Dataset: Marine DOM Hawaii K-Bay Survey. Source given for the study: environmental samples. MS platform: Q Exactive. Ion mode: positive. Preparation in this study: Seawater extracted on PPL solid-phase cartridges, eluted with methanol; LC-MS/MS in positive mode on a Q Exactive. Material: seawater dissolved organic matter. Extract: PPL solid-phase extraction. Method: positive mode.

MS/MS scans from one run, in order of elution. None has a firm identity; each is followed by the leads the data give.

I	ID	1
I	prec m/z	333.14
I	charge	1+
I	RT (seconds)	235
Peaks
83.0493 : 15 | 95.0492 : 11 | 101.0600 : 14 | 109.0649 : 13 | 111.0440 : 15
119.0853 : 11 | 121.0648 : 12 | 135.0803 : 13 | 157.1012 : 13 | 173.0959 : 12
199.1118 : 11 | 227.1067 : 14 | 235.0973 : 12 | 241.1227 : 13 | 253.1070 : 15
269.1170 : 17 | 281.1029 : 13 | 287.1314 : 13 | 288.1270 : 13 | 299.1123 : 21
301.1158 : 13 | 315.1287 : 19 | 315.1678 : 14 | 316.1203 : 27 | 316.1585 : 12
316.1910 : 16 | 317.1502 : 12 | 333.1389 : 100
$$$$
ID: Small ions: 119.0853 C9H11+. Formula: undetermined. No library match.

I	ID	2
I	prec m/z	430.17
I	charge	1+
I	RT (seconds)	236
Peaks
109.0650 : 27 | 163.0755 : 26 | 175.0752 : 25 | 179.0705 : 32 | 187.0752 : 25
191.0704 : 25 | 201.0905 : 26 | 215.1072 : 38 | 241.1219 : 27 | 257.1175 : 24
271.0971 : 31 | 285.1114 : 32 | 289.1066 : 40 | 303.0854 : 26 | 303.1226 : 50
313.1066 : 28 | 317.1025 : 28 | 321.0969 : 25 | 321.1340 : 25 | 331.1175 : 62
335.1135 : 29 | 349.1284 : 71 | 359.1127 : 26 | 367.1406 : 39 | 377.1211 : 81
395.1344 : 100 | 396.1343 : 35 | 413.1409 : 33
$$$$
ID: Formula: undetermined. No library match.

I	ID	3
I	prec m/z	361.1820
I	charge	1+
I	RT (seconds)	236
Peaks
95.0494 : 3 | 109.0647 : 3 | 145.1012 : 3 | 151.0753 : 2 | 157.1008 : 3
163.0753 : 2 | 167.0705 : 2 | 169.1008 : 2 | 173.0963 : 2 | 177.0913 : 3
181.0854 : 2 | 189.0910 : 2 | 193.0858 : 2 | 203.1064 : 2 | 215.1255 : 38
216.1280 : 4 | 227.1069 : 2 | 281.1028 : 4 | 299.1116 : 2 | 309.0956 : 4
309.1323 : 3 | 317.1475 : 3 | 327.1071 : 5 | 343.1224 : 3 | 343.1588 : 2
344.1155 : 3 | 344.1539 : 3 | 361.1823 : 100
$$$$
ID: Small ions: 157.1008 C12H13+, 145.1012 C11H13+. Formula: undetermined. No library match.

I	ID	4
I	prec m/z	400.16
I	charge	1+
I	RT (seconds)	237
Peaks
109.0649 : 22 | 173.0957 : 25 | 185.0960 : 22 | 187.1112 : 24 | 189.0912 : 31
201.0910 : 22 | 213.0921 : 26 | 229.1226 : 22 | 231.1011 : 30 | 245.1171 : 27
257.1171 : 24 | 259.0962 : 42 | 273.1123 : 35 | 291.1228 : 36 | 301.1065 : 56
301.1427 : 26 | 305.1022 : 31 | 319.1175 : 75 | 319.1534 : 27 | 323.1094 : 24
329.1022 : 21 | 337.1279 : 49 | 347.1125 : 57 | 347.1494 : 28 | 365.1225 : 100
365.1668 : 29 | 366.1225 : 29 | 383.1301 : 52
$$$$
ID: Formula: undetermined. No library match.

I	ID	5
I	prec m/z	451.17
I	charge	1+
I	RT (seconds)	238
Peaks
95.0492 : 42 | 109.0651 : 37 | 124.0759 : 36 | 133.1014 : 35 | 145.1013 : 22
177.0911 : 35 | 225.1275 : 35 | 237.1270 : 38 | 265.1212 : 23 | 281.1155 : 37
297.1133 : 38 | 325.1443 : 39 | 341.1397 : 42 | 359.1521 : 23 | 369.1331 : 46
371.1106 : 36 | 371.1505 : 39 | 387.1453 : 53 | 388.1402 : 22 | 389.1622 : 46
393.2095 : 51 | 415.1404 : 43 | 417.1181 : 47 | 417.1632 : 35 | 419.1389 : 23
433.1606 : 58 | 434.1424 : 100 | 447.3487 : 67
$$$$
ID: Small ions: 145.1013 C11H13+, 133.1014 C10H13+. Formula: undetermined. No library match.

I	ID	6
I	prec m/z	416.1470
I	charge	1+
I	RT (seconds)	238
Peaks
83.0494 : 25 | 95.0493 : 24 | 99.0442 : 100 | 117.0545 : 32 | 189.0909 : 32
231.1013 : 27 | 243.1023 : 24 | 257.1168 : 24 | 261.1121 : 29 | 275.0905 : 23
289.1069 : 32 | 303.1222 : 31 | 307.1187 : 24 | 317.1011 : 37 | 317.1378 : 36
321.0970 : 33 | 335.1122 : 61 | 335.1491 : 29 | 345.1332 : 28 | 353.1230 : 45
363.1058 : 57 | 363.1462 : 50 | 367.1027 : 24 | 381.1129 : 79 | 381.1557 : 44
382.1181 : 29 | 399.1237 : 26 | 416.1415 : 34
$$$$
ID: Small ions: 117.0545 C5H9O3+. Formula: undetermined. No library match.

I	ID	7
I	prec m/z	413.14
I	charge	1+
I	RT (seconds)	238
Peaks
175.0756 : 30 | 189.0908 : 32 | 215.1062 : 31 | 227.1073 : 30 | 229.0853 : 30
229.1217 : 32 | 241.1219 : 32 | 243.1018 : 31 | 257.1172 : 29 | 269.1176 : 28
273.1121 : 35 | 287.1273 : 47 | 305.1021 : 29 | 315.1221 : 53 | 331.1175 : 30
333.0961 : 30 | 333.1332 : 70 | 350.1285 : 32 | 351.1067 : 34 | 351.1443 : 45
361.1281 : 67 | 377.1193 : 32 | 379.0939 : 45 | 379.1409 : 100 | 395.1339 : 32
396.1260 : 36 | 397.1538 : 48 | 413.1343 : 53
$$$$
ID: Formula: undetermined. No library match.

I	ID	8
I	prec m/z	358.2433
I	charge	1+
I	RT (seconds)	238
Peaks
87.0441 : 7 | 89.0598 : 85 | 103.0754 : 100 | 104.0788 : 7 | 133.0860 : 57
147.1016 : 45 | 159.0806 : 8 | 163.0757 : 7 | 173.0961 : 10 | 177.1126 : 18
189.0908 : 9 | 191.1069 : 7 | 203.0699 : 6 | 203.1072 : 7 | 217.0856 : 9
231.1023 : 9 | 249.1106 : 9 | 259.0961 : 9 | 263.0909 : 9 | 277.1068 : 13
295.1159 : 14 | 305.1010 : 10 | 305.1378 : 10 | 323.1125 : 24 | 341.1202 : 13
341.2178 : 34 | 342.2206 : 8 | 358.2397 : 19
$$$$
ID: Small ions: 89.0598 C4H9O2+, 87.0441 C4H7O2+. Formula: undetermined. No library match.

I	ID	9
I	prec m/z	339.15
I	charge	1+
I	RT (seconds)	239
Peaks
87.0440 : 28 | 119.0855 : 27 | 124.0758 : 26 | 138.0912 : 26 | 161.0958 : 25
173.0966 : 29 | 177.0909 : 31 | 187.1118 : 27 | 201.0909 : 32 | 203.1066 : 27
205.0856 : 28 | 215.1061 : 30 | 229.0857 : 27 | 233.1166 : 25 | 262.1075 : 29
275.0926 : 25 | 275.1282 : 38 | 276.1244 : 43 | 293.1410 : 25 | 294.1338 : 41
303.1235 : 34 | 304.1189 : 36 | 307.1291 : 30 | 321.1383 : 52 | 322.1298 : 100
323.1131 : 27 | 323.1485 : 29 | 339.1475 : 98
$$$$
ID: Likely calcium adduct ion: CaC13H31O5S+. Estimated probability 0.55.

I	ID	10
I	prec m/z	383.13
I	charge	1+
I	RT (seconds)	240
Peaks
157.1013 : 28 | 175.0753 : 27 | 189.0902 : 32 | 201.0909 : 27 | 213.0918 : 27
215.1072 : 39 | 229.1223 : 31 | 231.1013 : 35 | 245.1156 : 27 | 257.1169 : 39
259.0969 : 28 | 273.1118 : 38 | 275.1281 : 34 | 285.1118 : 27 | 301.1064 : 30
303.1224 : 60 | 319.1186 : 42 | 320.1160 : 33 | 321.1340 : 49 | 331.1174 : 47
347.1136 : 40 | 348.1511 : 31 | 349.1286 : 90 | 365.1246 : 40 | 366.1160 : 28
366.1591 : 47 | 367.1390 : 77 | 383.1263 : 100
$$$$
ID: Likely calcium adduct ion: CaC16H27N2O4S+. Estimated probability 0.70.

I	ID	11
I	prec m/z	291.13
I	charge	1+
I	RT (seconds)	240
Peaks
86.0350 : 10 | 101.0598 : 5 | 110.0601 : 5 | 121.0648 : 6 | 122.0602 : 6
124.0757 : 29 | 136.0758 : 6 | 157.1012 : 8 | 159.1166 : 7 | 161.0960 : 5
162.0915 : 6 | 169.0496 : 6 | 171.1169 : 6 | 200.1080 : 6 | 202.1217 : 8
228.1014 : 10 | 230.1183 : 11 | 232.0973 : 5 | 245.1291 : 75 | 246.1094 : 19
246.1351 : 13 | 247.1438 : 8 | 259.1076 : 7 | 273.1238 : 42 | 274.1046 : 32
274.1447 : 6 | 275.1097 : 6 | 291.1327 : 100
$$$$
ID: Formula: undetermined. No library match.

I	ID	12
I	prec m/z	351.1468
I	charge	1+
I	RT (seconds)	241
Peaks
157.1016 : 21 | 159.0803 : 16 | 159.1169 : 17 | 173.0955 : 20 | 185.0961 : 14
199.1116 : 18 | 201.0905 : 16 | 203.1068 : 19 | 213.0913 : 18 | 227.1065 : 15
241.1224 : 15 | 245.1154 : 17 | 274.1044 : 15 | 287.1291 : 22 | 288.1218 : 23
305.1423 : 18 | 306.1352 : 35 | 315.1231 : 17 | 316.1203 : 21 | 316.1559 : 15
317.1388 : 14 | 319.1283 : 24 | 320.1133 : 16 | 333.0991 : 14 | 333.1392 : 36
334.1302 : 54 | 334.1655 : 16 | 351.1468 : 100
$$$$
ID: Small ions: 159.1169 C12H15+, 157.1016 C12H13+. Formula: undetermined. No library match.

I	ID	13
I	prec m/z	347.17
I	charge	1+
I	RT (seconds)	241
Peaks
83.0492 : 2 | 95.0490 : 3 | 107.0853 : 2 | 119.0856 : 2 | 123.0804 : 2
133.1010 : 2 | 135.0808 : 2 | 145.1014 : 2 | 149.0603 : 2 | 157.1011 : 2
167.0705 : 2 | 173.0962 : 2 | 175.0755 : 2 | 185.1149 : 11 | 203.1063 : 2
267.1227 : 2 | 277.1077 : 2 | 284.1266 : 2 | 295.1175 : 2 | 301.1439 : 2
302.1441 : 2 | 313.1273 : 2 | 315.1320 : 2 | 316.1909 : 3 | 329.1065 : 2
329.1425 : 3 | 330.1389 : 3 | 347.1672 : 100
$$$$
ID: Small ions: 157.1011 C12H13+, 145.1014 C11H13+, 133.1010 C10H13+, 119.0856 C9H11+, 107.0853 C8H11+. Formula: undetermined. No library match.

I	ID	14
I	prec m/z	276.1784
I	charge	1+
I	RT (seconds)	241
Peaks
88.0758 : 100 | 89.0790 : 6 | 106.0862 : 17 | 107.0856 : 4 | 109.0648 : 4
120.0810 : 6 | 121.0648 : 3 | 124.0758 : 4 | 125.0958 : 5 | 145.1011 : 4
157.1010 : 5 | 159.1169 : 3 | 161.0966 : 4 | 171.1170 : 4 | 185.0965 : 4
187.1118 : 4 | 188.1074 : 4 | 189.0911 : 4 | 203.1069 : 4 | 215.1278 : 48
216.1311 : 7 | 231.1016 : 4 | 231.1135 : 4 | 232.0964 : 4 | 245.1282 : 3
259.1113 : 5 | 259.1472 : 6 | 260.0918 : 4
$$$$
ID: Small ions: 157.1010 C12H13+, 120.0810 C8H10N+, 106.0862 C4H12NO2+, 88.0758 C4H10NO+. Formula: undetermined. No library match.

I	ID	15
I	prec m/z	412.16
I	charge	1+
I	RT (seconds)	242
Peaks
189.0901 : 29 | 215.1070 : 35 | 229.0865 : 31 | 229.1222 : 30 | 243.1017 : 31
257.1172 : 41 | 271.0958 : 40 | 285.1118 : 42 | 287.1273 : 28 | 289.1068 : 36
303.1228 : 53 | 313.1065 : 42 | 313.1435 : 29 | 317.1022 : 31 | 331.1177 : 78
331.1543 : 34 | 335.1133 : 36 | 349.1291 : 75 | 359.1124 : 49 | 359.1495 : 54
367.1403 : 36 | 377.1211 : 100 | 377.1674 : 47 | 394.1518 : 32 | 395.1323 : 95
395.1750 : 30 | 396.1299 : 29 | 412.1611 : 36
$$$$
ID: Formula: undetermined. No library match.

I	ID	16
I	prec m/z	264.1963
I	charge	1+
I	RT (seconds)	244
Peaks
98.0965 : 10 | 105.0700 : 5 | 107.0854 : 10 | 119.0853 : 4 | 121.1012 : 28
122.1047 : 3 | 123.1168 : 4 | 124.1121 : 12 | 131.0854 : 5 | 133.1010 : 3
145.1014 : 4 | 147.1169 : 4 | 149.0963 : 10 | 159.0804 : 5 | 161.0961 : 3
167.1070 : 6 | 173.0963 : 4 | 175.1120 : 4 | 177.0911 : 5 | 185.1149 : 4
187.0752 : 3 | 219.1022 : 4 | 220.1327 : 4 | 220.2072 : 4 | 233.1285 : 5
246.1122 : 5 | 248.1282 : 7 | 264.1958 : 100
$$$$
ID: Small ions: 147.1169 C11H15+, 145.1014 C11H13+, 133.1010 C10H13+, 131.0854 C10H11+, 124.1121 C8H14N+, 123.1168 C9H15+, 121.1012 C9H13+, 119.0853 C9H11+, 107.0854 C8H11+, 105.0700 C8H9+, 98.0965 C6H12N+. Formula: undetermined. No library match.

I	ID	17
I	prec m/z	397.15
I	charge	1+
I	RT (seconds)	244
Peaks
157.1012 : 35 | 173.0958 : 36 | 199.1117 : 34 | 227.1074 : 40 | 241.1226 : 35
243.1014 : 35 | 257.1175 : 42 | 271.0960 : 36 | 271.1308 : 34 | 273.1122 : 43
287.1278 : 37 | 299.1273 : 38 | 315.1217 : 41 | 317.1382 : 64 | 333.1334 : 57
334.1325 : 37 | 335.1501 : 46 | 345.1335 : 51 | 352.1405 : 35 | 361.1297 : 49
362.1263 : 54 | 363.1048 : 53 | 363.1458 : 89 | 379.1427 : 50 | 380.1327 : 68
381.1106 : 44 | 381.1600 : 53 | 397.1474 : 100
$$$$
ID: Likely metal adduct ion. Estimated probability 0.77.

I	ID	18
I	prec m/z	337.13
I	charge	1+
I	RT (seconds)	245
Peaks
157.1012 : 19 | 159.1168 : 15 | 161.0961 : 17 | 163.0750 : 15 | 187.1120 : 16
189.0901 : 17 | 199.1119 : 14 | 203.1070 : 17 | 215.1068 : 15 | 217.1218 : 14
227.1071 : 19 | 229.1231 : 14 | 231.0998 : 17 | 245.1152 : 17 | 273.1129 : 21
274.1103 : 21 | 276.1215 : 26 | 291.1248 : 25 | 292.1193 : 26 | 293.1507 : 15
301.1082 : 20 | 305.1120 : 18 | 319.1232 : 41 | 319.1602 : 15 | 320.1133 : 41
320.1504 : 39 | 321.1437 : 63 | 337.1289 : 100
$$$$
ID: Small ions: 159.1168 C12H15+, 157.1012 C12H13+. Formula: undetermined. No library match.

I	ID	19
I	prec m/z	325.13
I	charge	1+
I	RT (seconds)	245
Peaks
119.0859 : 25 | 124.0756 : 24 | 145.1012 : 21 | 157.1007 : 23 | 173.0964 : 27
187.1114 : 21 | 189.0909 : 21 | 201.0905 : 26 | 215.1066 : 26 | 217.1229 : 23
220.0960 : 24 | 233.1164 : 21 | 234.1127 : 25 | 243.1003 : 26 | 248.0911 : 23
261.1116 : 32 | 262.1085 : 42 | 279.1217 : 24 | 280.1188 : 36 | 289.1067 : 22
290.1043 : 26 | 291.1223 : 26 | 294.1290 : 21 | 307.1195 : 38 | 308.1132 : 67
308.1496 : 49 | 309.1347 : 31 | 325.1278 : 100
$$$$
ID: Likely metal adduct ion. Estimated probability 0.66.
